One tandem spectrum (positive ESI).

spec = Spectrum(id="S1", precursor=540.3312, mass=[80.0537, 87.0437, 89.0590, 102.0674, 103.0396, 124.0801, 131.0686, 133.0851, 134.0893, 144.0764, 146.0945, 147.0654, 155.0970, 175.0961, 177.1121, 181.0607, 199.1257, 210.1159, 217.1023, 221.1373, 235.1147, 239.1500, 243.1519, 265.1669, 287.1778, 523.3033, 531.8206, 532.3262, 532.8228, 534.2975, 534.7993, 537.3203, 538.2476, 538.2996, 538.7979, 540.3342], int=[116, 168, 848, 147, 312, 163, 75, 1000, 82, 55, 70, 57, 68, 74, 865, 70, 208, 88, 89, 270, 63, 52, 83, 74, 52, 55, 253, 86, 73, 158, 107, 58, 183, 412, 222, 157], assignment=["", "C4H7O2+", "", "", "C4H7O3+", "", "", "", "", "", "C8H13NNa+", "C6H11O4+", "", "C8H15O4+", "", "", "", "", "", "", "", "", "", "", "", "C30H44NaO6+ (NH3 lost)", "", "", "", "", "", "", "", "", "", "C30H47NNaO6+ (precursor)"])
Interpretation: Tentative composition C30H47NNaO6+. This ion alone may not settle the call. Estimated probability 0.60. Eluted at 217 s.

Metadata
Organism: Homo sapiens
Mass spectrometer: maXis
Study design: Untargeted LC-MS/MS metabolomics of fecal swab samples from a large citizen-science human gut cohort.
Sample metadata: material: feces; extract: 90% ethanol, resuspended in 50% methanol
Project: AmericanGut3K dataset
